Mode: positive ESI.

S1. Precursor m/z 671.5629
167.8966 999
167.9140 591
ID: Composition C41H76NaO5+; not identified further. A better scan would help confirm this. The spectrum may be mixed. Eluted at 13.7 min. Collision energy 25.

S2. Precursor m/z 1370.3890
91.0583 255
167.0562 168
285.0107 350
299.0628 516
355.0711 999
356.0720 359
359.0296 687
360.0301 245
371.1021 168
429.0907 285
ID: Likely siloxane background ion. Eluted at 13.8 min. Collision energy 25.

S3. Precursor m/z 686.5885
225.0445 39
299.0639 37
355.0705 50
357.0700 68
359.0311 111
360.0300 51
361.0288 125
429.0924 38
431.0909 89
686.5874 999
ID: Composition C42H81KNO3+; not identified further. This ion alone may not settle the call. Eluted at 13.8 min. Collision energy 25.

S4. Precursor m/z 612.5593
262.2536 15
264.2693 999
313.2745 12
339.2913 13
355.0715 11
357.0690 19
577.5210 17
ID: Composition C37H74NO5+; not identified further. A better scan would help confirm this. The spectrum may be mixed. Eluted at 13.8 min. Collision energy 25.

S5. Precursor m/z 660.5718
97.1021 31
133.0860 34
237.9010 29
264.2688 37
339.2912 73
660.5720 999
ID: Probably Cer 40:1;O2, C40H79NO3, as [M+K]+. This ion alone may not settle the call. Eluted at 13.8 min. Collision energy 25.
Assigned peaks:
  660.5720 = C40H79KNO3+ precursor
  339.2912 = C21H39O3+
  97.1021 = C7H13+

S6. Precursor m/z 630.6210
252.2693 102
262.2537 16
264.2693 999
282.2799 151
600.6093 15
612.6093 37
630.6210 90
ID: Composition C42H80NO2+; not identified further. This ion alone may not settle the call. Eluted at 13.8 min. Collision energy 25.

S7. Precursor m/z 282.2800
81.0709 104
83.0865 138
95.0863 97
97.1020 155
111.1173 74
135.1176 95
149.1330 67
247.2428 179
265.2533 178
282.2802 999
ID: Composition C18H36NO+; not identified further. Class: Fatty Acyls. Possibly formed in the source. Eluted at 13.9 min. Collision energy 25.
Assigned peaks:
  282.2802 = C18H36NO+ precursor
  149.1330 = C11H17+
  135.1176 = C10H15+
  111.1173 = C8H15+
  97.1020 = C7H13+
  95.0863 = C7H11+
  83.0865 = C6H11+
  81.0709 = C6H9+

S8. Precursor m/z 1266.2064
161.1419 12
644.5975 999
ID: Composition C80H158N2NaO6+; not identified further. This ion alone may not settle the call. Much of the strong signal is not assigned to this ion. Eluted at 13.9 min. Collision energy 25.

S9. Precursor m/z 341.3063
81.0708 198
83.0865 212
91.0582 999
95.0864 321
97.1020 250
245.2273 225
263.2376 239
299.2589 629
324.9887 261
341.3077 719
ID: Likely formula C21H40O3 ([M+H]+, ion C21H41O3+). Eluted at 13.9 min. Collision energy 25.

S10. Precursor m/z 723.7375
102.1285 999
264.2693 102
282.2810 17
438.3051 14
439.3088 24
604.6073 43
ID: Fragments with one fitting formula: 102.1285 C6H16N+. Candidate ion formulas, none certain: C46H95N2O3+ (59% of fragment height). The first would be C46H94N2O3 as [M+H]+. Eluted at 13.9 min. Collision energy 25.

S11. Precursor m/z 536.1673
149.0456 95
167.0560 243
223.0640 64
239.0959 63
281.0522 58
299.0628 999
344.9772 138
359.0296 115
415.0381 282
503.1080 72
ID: Likely siloxane background ion. Eluted at 13.9 min. Collision energy 25.

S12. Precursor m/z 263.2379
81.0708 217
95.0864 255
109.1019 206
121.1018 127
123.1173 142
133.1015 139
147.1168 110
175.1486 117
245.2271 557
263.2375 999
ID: Neutral losses: H2O to 245.2271. Fragments with one fitting formula: 123.1173 C9H15+, 109.1019 C8H13+, 95.0864 C7H11+, 81.0708 C6H9+. Eluted at 13.9 min. Collision energy 25.

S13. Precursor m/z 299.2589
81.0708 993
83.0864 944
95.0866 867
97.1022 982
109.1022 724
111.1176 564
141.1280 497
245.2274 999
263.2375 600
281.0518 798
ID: Likely formula C18H34O3 ([M+H]+, ion C18H35O3+). Eluted at 13.9 min. Collision energy 25.
Assigned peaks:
  245.2274 = C18H29+ (3 H2O lost)
  141.1280 = C9H17O+
  111.1176 = C8H15+
  109.1022 = C8H13+
  97.1022 = C7H13+
  95.0866 = C7H11+
  83.0864 = C6H11+
  81.0708 = C6H9+
Candidates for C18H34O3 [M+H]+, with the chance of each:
  0.11 FA 18:1+1O, CCCCCCCCC1OC1CCCCCCCC(=O)O
  0.05 10-Oxooctadecanoic acid, CCCCCCCCC(=O)CCCCCCCCC(=O)O
  0.04 12-Oxooctadecanoic acid, CCCCCCC(=O)CCCCCCCCCCC(=O)O
  0.80 not listed

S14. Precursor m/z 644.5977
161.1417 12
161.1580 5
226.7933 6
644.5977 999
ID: Tentatively the lipid Cer 40:1;O2 (C40H79NO3, [M+Na]+). This ion alone may not settle the call. Eluted at 13.9 min. Collision energy 25.

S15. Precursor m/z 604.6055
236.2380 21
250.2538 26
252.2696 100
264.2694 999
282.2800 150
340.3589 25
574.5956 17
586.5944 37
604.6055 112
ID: Composition C40H78NO2+; not identified further. This ion alone may not settle the call. Eluted at 13.9 min. Collision energy 25.

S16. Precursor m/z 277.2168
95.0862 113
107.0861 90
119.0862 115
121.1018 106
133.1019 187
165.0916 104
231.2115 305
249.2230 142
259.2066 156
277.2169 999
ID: Composition C18H29O2+; not identified further. Eluted at 13.9 min. Collision energy 25.
Assigned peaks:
  277.2169 = C18H29O2+ precursor
  249.2230 = C17H29O+ (CO lost)
  165.0916 = C10H13O2+
  133.1019 = C10H13+
  119.0862 = C9H11+
  107.0861 = C8H11+
  95.0862 = C7H11+

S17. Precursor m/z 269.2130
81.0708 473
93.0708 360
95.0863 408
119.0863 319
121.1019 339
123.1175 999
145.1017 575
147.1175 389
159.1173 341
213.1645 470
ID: Best ion formula, uncertain: C16H29O3+. The spectrum may be mixed. Eluted at 14.0 min. Collision energy 25.
Assigned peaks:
  147.1175 = C11H15+
  145.1017 = C11H13+
  123.1175 = C9H15+
  119.0863 = C9H11+
  95.0863 = C7H11+
  93.0708 = C7H9+
  81.0708 = C6H9+

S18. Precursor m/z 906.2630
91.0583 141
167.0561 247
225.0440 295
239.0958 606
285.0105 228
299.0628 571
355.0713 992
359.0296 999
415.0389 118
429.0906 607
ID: Likely siloxane background ion. Eluted at 14.0 min. Collision energy 25.

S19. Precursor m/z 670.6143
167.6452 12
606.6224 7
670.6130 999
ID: Composition C42H81NNaO3+; not identified further. This ion alone may not settle the call. Eluted at 14.0 min. Collision energy 25.

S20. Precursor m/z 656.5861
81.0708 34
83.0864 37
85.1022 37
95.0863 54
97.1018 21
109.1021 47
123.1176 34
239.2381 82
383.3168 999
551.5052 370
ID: Composition C39H78NO6+; not identified further. Eluted at 14.0 min. Collision energy 25.

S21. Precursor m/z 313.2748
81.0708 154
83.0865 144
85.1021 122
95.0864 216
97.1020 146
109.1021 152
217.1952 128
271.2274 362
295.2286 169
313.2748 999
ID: Composition C19H37O3+; not identified further. Possibly formed in the source. Eluted at 14.0 min. Collision energy 25.
Assigned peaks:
  313.2748 = C19H37O3+ precursor
  109.1021 = C8H13+
  97.1020 = C7H13+
  95.0864 = C7H11+
  85.1021 = C6H13+
  83.0865 = C6H11+
  81.0708 = C6H9+

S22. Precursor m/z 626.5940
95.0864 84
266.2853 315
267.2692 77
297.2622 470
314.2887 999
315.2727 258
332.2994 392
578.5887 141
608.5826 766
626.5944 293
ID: Likely formula C39H79NO2S ([M+H]+, ion C39H80NO2S+). Eluted at 14.0 min. Collision energy 25.

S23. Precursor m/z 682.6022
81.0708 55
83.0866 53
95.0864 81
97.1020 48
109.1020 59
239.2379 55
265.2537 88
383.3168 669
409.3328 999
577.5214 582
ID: Composition C41H80NO6+; not identified further. Eluted at 14.0 min. Collision energy 25.

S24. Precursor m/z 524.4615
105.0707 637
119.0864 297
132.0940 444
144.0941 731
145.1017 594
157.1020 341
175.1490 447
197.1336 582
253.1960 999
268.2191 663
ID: Fragments with one fitting formula: 157.1020 C12H13+, 145.1017 C11H13+, 119.0864 C9H11+, 105.0707 C8H9+. Eluted at 14.0 min. Collision energy 25.

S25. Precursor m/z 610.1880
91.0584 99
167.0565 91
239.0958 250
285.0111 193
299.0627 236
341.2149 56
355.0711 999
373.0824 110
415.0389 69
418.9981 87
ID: Likely siloxane background ion. Eluted at 14.0 min. Collision energy 25.

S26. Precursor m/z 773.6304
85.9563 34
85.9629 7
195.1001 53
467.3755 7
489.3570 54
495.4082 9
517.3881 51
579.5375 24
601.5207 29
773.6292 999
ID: Best ion formula, uncertain: C46H86NaO7+. Eluted at 14.1 min. Collision energy 25.

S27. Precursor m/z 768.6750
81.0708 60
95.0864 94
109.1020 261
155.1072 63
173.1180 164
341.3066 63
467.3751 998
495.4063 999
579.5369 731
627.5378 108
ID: Composition C46H90NO7+; not identified further. Eluted at 14.1 min. Collision energy 25.

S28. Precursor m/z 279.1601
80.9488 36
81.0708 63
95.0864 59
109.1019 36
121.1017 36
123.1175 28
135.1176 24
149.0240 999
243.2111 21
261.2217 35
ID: Likely formula C16H22O4 ([M+H]+, ion C16H23O4+). Class: Benzene and substituted derivatives. Eluted at 14.1 min. Collision energy 25.
Assigned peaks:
  149.0240 = C8H5O3+
  95.0864 = C7H11+
  81.0708 = C6H9+
Candidates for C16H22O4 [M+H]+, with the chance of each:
  0.30 Dibutyl phthalate, CCCCOC(=O)c1ccccc1C(=O)OCCCC
  0.08 Diisobutyl phthalate, CC(C)COC(=O)c1ccccc1C(=O)OCC(C)C
  0.62 not listed

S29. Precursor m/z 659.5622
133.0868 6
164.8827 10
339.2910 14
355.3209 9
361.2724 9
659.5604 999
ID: Composition C40H76NaO5+; not identified further. This ion alone may not settle the call. Eluted at 14.1 min. Collision energy 25.

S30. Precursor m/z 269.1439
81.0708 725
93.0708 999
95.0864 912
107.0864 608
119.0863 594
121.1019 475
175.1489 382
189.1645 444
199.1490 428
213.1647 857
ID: Fragments with one fitting formula: 119.0863 C9H11+, 107.0864 C8H11+, 95.0864 C7H11+, 93.0708 C7H9+, 81.0708 C6H9+. The spectrum may be mixed. Eluted at 14.1 min. Collision energy 25.

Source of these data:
Instrument: Thermo Q Exactive Plus Orbitrap
Run type: pooled QC
Method: positive mode, reversed phase C18
Sample: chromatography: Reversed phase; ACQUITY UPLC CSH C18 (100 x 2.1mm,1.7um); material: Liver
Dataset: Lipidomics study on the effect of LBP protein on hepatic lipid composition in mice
